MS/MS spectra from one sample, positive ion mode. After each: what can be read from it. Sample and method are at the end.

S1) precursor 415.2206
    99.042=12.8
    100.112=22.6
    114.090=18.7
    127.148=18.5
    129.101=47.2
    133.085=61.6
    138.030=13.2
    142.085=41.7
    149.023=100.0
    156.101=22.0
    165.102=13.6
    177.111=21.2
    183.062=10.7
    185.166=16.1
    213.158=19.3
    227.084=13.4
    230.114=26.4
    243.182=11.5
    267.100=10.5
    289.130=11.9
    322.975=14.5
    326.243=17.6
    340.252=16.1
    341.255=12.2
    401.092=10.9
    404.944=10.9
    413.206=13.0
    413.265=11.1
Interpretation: Low-mass fragments fit 127.148 C9H19+, 100.112 C6H14N+. Formula candidates: C23H31N2O5+ (84% of fragment height). RT = 5.5 min

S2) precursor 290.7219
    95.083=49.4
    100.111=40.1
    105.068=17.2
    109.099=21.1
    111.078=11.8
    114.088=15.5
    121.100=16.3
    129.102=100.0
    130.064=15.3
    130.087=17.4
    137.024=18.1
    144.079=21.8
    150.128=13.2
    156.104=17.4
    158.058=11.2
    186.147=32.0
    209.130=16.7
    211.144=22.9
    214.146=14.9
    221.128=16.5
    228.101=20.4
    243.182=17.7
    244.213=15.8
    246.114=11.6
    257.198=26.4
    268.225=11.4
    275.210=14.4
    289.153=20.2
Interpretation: Unassigned. RT = 5.5 min

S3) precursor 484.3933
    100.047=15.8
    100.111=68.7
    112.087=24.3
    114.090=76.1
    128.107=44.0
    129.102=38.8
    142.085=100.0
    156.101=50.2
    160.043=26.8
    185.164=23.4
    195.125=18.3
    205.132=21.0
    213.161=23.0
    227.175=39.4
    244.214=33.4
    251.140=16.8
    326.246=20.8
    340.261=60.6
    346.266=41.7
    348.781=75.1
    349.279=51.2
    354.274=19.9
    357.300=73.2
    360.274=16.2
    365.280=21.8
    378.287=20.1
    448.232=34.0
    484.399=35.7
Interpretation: Low-mass fragments fit 100.111 C6H14N+. RT = 5.5 min

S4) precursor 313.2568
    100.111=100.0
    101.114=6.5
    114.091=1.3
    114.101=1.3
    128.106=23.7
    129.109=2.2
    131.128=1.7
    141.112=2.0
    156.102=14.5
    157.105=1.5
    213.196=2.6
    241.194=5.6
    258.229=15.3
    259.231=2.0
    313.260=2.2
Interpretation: Low-mass fragments fit 100.111 C6H14N+. Formula candidates: C16H33N4O2+ (76% of fragment height). RT = 5.6 min

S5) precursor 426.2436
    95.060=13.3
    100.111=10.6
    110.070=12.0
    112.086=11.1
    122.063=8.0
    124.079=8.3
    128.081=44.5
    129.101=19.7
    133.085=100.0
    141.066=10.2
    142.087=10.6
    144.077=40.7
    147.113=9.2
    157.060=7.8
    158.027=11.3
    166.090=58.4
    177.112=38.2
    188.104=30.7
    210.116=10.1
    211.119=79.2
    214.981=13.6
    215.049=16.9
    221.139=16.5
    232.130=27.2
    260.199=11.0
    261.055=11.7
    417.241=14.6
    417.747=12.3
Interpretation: Low-mass fragments fit 142.087 C7H12NO2+, 100.111 C6H14N+, 95.060 C5H7N2+. RT = 5.6 min

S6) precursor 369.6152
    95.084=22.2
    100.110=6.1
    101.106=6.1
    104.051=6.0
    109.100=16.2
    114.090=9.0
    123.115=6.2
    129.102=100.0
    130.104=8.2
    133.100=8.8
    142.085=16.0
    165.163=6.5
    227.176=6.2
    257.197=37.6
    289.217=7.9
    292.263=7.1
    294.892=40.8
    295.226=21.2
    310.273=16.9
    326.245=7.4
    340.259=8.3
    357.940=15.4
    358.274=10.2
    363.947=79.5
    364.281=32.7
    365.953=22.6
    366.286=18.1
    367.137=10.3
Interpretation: Low-mass fragments fit 165.163 C12H21+, 101.106 C5H13N2+, 100.110 C6H14N+. RT = 5.6 min

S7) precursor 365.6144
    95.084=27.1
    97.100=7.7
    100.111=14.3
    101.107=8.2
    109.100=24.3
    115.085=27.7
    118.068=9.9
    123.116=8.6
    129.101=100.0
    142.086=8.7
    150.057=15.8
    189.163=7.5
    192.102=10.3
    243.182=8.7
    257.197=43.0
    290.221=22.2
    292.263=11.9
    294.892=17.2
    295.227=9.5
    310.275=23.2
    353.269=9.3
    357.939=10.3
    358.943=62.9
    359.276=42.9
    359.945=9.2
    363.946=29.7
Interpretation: Low-mass fragments fit 115.085 C5H11N2O+, 101.107 C5H13N2+, 100.111 C6H14N+, 97.100 C7H13+. RT = 5.7 min

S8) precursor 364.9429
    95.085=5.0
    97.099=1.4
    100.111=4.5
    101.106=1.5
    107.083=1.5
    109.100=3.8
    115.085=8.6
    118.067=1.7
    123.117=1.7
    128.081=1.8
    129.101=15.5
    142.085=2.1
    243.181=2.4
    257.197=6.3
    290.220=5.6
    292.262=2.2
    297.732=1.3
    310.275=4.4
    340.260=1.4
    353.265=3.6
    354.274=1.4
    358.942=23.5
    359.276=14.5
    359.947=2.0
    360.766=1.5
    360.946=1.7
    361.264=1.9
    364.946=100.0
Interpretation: Low-mass fragments fit 115.085 C5H11N2O+, 101.106 C5H13N2+, 100.111 C6H14N+, 97.099 C7H13+. RT = 5.7 min

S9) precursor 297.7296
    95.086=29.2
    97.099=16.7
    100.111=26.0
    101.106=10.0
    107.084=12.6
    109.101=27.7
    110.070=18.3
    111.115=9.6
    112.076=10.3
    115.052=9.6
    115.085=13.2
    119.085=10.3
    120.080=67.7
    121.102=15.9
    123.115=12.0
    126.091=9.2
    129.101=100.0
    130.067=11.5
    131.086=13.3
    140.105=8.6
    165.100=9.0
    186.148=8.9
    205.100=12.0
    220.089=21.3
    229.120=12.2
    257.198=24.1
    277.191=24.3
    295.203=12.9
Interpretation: Low-mass fragments fit 97.099 C7H13+, 95.086 C7H11+. RT = 5.8 min

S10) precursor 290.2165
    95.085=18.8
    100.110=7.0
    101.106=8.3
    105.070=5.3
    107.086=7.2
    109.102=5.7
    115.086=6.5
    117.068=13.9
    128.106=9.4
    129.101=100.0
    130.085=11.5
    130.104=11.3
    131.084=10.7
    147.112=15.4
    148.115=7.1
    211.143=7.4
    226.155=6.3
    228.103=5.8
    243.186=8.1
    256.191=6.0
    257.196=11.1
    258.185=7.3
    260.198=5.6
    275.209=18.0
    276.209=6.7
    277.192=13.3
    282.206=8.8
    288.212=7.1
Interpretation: Low-mass fragments fit 115.086 C5H11N2O+, 101.106 C5H13N2+, 100.110 C6H14N+. RT = 5.8 min

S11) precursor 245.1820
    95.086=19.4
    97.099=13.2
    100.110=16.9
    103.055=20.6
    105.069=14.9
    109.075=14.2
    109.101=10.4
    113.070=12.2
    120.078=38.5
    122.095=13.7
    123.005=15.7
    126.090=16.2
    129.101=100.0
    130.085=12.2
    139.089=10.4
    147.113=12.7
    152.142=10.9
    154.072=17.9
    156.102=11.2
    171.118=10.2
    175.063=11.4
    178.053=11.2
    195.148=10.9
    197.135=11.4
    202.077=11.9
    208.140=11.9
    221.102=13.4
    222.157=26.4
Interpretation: Low-mass fragments fit 100.110 C6H14N+, 97.099 C7H13+. Formula candidates: C12H25N2O3+ (68% of fragment height). RT = 5.8 min

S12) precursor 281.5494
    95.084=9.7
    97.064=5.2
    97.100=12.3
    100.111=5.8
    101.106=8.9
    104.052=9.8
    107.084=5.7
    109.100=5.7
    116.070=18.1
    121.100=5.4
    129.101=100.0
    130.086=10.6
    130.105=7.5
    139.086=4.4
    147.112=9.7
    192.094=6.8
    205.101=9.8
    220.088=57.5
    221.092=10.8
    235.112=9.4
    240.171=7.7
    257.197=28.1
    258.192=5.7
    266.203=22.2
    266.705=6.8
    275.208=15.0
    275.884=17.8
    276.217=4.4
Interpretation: Not annotated. RT = 5.8 min

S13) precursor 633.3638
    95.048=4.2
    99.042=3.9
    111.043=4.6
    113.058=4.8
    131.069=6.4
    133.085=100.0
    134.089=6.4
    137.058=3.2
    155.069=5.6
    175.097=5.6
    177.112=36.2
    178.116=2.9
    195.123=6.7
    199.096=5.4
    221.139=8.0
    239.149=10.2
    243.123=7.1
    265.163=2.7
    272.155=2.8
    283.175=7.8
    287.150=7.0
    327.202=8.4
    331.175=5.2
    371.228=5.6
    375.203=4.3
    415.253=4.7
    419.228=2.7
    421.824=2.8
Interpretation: Formula candidates: C35H53O10+ (96% of fragment height). RT = 5.9 min

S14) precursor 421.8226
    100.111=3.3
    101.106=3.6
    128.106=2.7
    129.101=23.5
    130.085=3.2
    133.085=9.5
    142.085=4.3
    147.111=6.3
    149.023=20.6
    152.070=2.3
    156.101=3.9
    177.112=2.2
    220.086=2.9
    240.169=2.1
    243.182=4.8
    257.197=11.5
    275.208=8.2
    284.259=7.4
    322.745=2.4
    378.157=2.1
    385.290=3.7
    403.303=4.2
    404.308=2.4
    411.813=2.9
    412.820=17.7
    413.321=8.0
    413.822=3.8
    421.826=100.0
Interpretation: Low-mass fragments fit 101.106 C5H13N2+, 100.111 C6H14N+. RT = 5.9 min

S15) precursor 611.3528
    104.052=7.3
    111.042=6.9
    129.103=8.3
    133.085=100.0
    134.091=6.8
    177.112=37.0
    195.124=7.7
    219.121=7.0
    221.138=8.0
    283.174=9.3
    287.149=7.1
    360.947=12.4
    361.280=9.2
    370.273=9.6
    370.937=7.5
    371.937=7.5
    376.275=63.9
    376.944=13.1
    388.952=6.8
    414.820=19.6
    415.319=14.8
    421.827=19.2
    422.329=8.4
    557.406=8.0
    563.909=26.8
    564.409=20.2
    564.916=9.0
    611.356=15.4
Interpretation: Best ion formula, uncertain: C32H47N6O6+. This ion alone may not settle the call. RT = 5.9 min.
Peaks:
- 611.356 C32H47N6O6+ precursor
- 370.273 C24H36NO2+
- 129.103 C6H13N2O+

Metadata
Organism or sample type: Photorhabdus or Xenorhabdus
Mass spectrometer: impact
Study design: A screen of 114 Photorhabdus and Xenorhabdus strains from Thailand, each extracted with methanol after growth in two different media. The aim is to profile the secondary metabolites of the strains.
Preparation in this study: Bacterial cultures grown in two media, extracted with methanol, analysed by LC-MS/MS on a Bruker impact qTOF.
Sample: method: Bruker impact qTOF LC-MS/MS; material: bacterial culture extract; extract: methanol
Dataset: PhotoXeno Thai screen
